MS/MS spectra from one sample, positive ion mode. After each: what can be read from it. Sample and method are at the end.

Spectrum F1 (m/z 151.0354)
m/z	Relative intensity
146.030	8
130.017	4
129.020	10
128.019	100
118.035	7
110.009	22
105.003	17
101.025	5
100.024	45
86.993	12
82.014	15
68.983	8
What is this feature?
Probably not a sample metabolite as such: magnesium adduct ion, MgC5H7N2O2+. Eluted at 111 s.

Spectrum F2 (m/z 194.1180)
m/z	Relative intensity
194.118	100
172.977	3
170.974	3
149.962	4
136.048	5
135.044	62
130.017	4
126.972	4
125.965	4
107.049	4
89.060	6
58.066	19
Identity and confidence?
Ion formula probably C11H16NO2+. Eluted at 112 s.
Annotated peaks: 194.118 C11H16NO2+ (precursor) | 135.044 C8H7O2+ loss of C3H9N | 107.049 C7H7O+ loss of C4H9NO | 58.066 C3H8N+ loss of C8H8O2
Candidates for C11H16NO2 [M]+, with the chance of each: (3-carboxyphenyl)methyl-trimethylazanium, C[N+](C)(C)Cc1cccc(C(=O)O)c1 40% | (4-carboxyphenyl)methyl-trimethylazanium, C[N+](C)(C)Cc1ccc(C(=O)O)cc1 5% | none of these 55%

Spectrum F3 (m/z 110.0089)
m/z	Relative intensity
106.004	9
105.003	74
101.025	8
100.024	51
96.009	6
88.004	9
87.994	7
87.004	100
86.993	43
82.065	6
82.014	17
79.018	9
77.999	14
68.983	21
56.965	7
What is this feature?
Probably not a sample metabolite as such: magnesium adduct ion, MgC3H4NO2+. Eluted at 112 s.

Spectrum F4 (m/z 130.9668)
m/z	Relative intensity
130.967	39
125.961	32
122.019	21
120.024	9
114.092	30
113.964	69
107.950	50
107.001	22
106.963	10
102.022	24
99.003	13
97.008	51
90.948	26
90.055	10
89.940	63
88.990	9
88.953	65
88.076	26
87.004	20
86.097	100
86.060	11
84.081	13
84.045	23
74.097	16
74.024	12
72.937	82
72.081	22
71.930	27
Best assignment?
Probably not a sample metabolite as such: iron adduct ion, FeC2H5NO2+. Eluted at 113 s.

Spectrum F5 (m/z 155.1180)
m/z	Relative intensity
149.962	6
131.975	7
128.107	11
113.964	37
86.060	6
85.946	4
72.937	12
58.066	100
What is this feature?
Likely formula C8H14N2O ([M+H]+, ion C8H15N2O+). Eluted at 117 s.
Annotated peaks: 128.107 C7H14NO+ loss of HCN | 86.060 C4H8NO+ loss of C4H7N | 58.066 C3H8N+ loss of C5H7NO
Candidates for C8H14N2O [M+H]+, with the chance of each: N-(2-cyanopropan-2-yl)-2-methylpropanamide, CC(C)C(=O)NC(C)(C)C#N 9% | N-(1-cyanopropyl)butanamide, CCCC(=O)NC(C#N)CC 7% | N-(1-cyanopropyl)-2-methylpropanamide, CCC(C#N)NC(=O)C(C)C 6% | none of these 78%

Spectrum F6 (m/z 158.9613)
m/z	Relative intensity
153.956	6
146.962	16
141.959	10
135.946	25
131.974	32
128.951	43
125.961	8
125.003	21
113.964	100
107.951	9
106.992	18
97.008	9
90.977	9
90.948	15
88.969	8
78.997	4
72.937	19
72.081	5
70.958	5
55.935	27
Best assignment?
Reads as inorganic or metal-containing ion. Eluted at 125 s.

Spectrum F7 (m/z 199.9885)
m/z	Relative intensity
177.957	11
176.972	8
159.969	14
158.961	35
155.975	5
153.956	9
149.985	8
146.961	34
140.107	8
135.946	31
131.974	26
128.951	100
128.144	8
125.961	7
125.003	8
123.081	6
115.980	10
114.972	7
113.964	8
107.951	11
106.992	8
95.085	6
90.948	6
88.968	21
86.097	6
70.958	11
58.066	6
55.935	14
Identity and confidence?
Reads as inorganic or metal-containing ion. Eluted at 127 s.

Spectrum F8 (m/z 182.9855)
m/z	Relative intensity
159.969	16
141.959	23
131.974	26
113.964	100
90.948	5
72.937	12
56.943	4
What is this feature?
Reads as inorganic or metal-containing ion. Eluted at 129 s.

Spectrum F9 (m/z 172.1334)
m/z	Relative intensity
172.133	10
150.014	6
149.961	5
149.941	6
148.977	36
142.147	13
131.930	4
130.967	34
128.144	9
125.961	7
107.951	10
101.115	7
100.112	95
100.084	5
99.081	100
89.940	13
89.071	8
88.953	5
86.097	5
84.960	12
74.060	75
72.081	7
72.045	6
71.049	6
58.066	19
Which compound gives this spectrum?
Likely formula C9H17NO2 ([M+H]+, ion C9H18NO2+). Eluted at 131 s.
Annotated peaks: 172.133 C9H18NO2+ (precursor) | 128.144 C8H18N+ loss of CO2 | 100.112 C6H14N+ loss of C3H4O2 | 99.081 C6H11O+ loss of C3H7NO | 86.097 C5H12N+ loss of C4H6O2 | 74.060 C3H8NO+ loss of C6H10O | 72.081 C4H10N+ loss of C5H8O2 | 72.045 C3H6NO+ loss of C6H12O | 71.049 C4H7O+ loss of C5H11NO | 58.066 C3H8N+ loss of C6H10O2

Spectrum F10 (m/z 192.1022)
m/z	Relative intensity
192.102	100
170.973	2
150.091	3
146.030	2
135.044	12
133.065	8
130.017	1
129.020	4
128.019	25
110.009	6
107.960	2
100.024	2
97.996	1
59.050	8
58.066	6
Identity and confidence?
Ion formula C11H14NO2+; adduct and structure open. Another ion of the same compound would help confirm this. Eluted at 132 s.
Annotated peaks: 192.102 C11H14NO2+ (precursor) | 150.091 C9H12NO+ loss of C2H2O | 135.044 C8H7O2+ loss of C3H7N | 133.065 C9H9O+ loss of C2H5NO | 59.050 C3H7O+ loss of C8H7NO | 58.066 C3H8N+ loss of C8H6O2

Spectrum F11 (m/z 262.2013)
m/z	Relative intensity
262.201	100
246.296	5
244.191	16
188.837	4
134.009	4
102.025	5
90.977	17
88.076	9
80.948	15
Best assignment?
Ion formula probably C13H28NO4+. This scan alone may not settle the call. Eluted at 134 s.

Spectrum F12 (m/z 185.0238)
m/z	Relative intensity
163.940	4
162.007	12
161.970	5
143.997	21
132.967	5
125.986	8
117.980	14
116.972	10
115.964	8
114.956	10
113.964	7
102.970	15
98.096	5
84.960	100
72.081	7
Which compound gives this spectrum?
Reads as inorganic or metal-containing ion. Eluted at 136 s.

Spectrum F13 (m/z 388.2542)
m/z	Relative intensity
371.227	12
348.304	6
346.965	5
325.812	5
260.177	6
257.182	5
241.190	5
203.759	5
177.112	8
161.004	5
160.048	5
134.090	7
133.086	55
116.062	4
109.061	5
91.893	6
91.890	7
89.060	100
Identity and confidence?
[M+NH4]+ of C16H34O9, probably Octaethylene glycol, OCCOCCOCCOCCOCCOCCOCCOCCO. Eluted at 142 s.
Annotated peaks: 371.227 C16H35O9+ loss of NH3 | 177.112 C8H17O4+ (*CCOCCOCCOCCO) | 133.086 C6H13O3+ (*CCOCCOCCO) | 89.060 C4H9O2+ (*CCOCCO)
Candidates for C16H34O9 [M+NH4]+, with the chance of each: Octaethylene glycol, OCCOCCOCCOCCOCCOCCOCCOCCO 88% | none of these 12%

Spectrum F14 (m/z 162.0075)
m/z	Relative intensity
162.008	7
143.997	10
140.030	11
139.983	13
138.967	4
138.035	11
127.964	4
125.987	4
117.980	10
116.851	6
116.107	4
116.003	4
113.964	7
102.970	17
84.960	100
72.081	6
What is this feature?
Reads as inorganic or metal-containing ion. Eluted at 143 s.

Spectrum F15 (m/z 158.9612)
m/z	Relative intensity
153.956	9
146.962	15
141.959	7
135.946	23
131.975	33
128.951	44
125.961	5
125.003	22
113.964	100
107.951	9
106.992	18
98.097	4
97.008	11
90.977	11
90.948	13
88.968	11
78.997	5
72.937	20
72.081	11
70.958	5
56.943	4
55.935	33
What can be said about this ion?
Reads as inorganic or metal-containing ion. Eluted at 146 s.

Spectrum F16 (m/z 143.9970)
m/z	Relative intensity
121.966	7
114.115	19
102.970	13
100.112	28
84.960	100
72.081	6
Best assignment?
No confident formula. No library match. Eluted at 147 s.

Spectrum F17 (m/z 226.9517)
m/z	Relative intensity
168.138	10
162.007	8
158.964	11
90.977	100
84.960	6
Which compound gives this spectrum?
Reads as inorganic or metal-containing ion. Eluted at 147 s.

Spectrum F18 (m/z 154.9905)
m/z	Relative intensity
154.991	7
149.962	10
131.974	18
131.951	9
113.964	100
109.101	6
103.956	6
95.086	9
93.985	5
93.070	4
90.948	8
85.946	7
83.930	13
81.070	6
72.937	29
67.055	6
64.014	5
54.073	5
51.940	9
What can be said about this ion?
Reads as inorganic or metal-containing ion. Eluted at 148 s.

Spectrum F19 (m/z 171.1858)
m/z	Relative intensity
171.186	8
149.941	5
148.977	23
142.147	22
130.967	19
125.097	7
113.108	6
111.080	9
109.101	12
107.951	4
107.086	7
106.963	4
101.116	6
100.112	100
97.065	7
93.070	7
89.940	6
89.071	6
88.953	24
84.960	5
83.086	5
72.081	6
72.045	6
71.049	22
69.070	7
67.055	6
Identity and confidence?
Likely formula C10H22N2 ([M+H]+, ion C10H23N2+). Eluted at 148 s.
Annotated peaks: 171.186 C10H23N2+ (precursor) | 113.108 C6H13N2+ loss of C4H10 | 100.112 C6H14N+ loss of C4H9N | 93.070 C7H9+ loss of C3H14N2 | 83.086 C6H11+ loss of C4H12N2 | 72.081 C4H10N+ loss of C6H13N | 69.070 C5H9+ loss of C5H14N2 | 67.055 C5H7+ loss of C5H16N2

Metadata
Species: Homo sapiens
Mass spectrometer: Q Exactive
Study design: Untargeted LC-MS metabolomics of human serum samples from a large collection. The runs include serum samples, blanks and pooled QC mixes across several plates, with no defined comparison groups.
Sample: material: serum
Dataset: U19 T1000 Serum Untargeted Metabolomics
Accession: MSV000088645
